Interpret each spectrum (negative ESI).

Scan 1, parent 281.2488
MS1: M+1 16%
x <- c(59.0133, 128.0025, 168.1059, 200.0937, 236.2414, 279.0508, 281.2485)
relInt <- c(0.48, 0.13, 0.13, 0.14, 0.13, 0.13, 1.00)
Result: Best ion formula, uncertain: C18H33O2-. Observed at 20.0 min. Collision energy 35.

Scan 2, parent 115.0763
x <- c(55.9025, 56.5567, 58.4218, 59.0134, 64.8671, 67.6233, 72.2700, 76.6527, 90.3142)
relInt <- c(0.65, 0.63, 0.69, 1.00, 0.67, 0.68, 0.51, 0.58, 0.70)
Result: Best ion formula, uncertain: C6H11O2-. This scan alone may not settle the call. Much of the strong signal is not assigned to this ion. The spectrum may be mixed. Observed at 20.0 min. Collision energy 35.

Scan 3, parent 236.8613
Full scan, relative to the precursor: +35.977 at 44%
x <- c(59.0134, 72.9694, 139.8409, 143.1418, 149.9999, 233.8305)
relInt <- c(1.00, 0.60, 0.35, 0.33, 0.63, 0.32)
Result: Reads as inorganic or metal-containing ion. This scan alone may not settle the call. Observed at 20.0 min. Collision energy 35.

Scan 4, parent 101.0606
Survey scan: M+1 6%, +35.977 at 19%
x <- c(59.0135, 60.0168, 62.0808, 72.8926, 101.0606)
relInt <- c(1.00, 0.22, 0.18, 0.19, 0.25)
assignment <- c("C2H3O2- (C3H6 lost)", NA, NA, NA, "precursor")
Result: Best ion formula, uncertain: C5H9O2-. Observed at 20.0 min. Collision energy 35.

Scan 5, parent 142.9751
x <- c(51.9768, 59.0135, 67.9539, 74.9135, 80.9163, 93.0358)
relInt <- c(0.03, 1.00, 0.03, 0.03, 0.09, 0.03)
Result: Best ion formula, uncertain: C2H4ClO5-. This ion alone may not settle the call. The spectrum may be mixed. Observed at 20.1 min. Collision energy 35.

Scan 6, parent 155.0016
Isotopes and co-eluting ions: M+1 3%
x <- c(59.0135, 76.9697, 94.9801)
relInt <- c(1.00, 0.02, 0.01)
assignment <- c("C2H3O2- (CH4O3S lost)", NA, NA)
Result: Best ion formula, uncertain: C3H7O5S-. The call may need more than this one scan. Observed at 20.0 min. Collision energy 35.
Ranked candidates for C3H8O5S [M-H]-: 0.45 LLQ, O=S(=O)(O)CC(O)CO; 0.03 2,2-dihydroxypropane-1-sulfonic acid, CC(O)(O)CS(=O)(=O)O; 0.52 something else

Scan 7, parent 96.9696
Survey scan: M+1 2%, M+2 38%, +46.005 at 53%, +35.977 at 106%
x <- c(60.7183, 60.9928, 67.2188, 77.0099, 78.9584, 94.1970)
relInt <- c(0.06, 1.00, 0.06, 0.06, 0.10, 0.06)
assignment <- c(NA, "CHO3- (HCl lost)", NA, NA, "CClO2- (H2O lost)", NA)
Result: CH2ClO3-; most likely CH3ClO3 as [M-H]-. No structure assigned. This scan alone may not settle the call. Observed at 20.0 min. Collision energy 35.
Ranked candidates: 0.29 chloromethanetriol, OC(O)(O)Cl as [M-H]-; 0.10 Carbonic acid, O=C(O)O as [M+Cl]-; 0.61 something else

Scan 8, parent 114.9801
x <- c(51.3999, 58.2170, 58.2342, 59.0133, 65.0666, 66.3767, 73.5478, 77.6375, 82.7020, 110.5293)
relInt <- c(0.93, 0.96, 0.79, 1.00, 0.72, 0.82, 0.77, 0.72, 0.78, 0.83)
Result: Best ion formula, uncertain: CH4ClO4-. This ion alone may not settle the call. Much of the strong signal is not assigned to this ion. The spectrum may be mixed. Observed at 20.0 min. Collision energy 35.

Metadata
Organism or sample type: Vibrio cholerae
Instrument: Thermo Fusion Orbitrap
Study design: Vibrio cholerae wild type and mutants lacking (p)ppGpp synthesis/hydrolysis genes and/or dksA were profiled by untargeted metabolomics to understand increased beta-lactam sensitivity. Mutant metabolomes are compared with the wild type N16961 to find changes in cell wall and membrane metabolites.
Run details: material: bacterial cells; strain: N16961 background; method: hilic neg; factor: mutanat; sample source: Bacterial origin
Project: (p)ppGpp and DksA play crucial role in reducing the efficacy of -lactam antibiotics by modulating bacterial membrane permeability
